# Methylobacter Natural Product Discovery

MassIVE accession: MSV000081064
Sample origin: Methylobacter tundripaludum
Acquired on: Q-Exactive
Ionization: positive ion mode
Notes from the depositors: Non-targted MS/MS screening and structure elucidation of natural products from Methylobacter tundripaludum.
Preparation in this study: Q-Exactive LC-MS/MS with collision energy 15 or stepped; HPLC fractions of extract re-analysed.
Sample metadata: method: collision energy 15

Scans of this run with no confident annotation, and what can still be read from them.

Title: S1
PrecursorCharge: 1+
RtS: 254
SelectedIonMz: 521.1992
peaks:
  489.173: 59  # C23H30NaO10+ loss of CH4O
  521.200: 100  # C24H34NaO11+ precursor
Tentative composition C24H34NaO11+.

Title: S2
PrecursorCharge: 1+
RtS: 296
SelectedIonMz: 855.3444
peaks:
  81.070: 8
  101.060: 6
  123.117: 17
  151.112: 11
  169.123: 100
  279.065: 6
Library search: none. No confident formula. Small ions: 169.123 C10H17O2+, 151.112 C10H15O+, 123.117 C9H15+, 101.060 C5H9O2+, 81.070 C6H9+.

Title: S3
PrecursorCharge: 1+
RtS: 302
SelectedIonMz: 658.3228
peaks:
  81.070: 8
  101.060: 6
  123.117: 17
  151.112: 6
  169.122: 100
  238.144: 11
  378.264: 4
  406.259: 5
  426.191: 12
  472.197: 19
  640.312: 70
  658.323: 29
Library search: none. Candidate ion formulas, none certain: C35H48NO11+ (score 0.78, explains 97%); C36H52NO6S2+ (score 0.08, explains 100%). If C35H48NO11+: fragments: 640.312 C35H46NO10+, 472.197 C25H30NO8+, 426.191 C24H28NO6+, 406.259 C23H36NO5+, 378.264 C22H36NO4+, 238.144 C13H20NO3+, 169.122 C10H17O2+, 151.112 C10H15O+, 123.117 C9H15+, 101.060 C5H9O2+, 81.070 C6H9+. Neutral losses: H2O to 640.312.

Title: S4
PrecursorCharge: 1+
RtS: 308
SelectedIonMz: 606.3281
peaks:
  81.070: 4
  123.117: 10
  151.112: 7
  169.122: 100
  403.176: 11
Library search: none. Candidate ion formulas, none certain: C32H48NO10+ (score 0.54, explains 100%). The first would be C32H44O10 as [M+NH4]+. If C32H48NO10+: fragment formulas: 403.176 C22H27O7+, 169.122 C10H17O2+, 151.112 C10H15O+, 123.117 C9H15+, 81.070 C6H9+.

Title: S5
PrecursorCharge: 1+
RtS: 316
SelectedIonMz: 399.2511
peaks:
  83.086: 5  # C6H11+
  101.096: 9  # C6H13O+
  199.073: 65  # C6H16O5P+
  299.161: 85  # C12H28O6P+
  357.204: 13  # C15H34O7P+ loss of C3H6
  358.208: 100
  399.251: 48  # C18H40O7P+ precursor
Tentative composition C18H40O7P+. Likely class: Organic phosphoric acids and derivatives.

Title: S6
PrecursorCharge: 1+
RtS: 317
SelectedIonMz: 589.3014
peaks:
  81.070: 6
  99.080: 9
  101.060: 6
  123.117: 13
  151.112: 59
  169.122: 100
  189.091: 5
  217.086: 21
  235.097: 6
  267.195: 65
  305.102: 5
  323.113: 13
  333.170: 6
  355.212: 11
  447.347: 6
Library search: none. Candidate ion formulas, none certain: C32H45O10+ (score 0.65, explains 97%). If C32H45O10+: assigned ions: 355.212 C19H31O6+, 333.170 C19H25O5+, 323.113 C16H19O7+, 305.102 C16H17O6+, 267.195 C16H27O3+, 235.097 C13H15O4+, 217.086 C13H13O3+, 189.091 C12H13O2+, 169.122 C10H17O2+, 151.112 C10H15O+, 123.117 C9H15+, 101.060 C5H9O2+, 99.080 C6H11O+, 81.070 C6H9+.

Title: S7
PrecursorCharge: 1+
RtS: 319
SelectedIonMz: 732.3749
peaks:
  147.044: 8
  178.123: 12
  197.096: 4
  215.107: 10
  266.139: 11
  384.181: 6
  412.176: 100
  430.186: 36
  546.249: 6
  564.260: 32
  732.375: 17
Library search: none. Candidate ion formulas, none certain: C42H54NO10+ (score 0.67, explains 100%). The first would be C42H53NO10 as [M+H]+. If C42H54NO10+: peaks explained: 564.260 C32H38NO8+, 546.249 C32H36NO7+, 430.186 C23H28NO7+, 412.176 C23H26NO6+, 384.181 C22H26NO5+, 266.139 C14H20NO4+, 215.107 C14H15O2+, 197.096 C14H13O+, 178.123 C11H16NO+, 147.044 C9H7O2+.

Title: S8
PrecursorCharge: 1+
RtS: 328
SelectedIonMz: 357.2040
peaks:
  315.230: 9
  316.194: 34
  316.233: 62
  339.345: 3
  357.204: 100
Composition C20H30NaO4+; not identified further. Another ion of the same compound would help confirm this.

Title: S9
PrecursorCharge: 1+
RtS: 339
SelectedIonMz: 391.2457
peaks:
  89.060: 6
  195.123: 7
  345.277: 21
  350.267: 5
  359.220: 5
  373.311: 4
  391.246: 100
Composition C21H36NaO5+; not identified further. A better scan would help confirm this.

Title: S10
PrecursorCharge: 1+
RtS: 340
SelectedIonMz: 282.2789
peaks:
  81.070: 2  # C6H9+
  83.086: 3  # C6H11+
  95.086: 3  # C7H11+
  97.101: 4  # C7H13+
  100.076: 2  # C5H10NO+
  109.101: 2  # C8H13+
  111.081: 1  # C7H11O+
  111.117: 3  # C8H15+
  114.091: 3  # C6H12NO+
  121.101: 2  # C9H13+
  123.117: 2  # C9H15+
  128.107: 3  # C7H14NO+
  135.117: 4  # C10H15+
  137.133: 1  # C10H17+
  139.112: 1  # C9H15O+
  142.123: 2  # C8H16NO+
  149.133: 3  # C11H17+
  151.148: 1  # C11H19+
  156.139: 2  # C9H18NO+
  163.148: 3
  170.154: 1  # C10H20NO+
  177.164: 2
  184.170: 1  # C11H22NO+ loss of C7H14
  186.113: 2
  191.180: 2
  247.242: 18  # C18H31+ loss of H2O + NH3
  265.253: 19  # C18H33O+ loss of NH3
  282.279: 100  # C18H36NO+ precursor
A weak lead: FA 18:1 amide, C18H35NO, [M+H]+.

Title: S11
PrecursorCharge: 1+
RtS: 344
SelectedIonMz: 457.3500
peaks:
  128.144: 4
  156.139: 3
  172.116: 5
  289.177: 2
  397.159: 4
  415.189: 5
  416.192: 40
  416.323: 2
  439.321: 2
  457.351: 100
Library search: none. No confident formula. Small ions: 156.139 C9H18NO+, 128.144 C8H18N+.

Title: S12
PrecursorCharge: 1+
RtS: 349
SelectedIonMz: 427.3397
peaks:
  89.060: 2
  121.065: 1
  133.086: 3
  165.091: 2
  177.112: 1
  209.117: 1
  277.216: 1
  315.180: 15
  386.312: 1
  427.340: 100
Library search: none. No confident formula. Small ions: 133.086 C6H13O3+, 121.065 C8H9O+, 89.060 C4H9O2+. Commonly read as 133.086 (polyethylene glycol unit), though other structures fit.

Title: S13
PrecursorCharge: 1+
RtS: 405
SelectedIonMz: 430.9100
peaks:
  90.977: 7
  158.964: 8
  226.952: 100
Reads as inorganic or metal-containing ion.

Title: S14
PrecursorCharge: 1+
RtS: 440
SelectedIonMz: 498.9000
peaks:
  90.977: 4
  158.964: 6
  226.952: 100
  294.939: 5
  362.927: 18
Reads as inorganic or metal-containing ion.

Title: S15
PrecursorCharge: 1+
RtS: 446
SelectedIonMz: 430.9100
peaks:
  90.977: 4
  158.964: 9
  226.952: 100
Reads as inorganic or metal-containing ion.

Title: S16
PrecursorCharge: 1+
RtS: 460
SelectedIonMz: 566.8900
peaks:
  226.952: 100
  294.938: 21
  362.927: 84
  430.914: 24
Reads as inorganic or metal-containing ion.

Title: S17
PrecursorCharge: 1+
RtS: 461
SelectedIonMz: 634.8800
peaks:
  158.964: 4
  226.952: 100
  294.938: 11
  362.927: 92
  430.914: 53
Reads as inorganic or metal-containing ion.

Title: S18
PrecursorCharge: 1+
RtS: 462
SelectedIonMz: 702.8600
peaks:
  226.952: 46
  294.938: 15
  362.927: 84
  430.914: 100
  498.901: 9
Likely salt cluster ion: C10H10O20Na11+.

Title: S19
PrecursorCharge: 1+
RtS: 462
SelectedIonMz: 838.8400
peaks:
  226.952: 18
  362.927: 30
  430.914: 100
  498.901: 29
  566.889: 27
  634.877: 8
Likely salt cluster ion: C12H8O20F6Na11+.
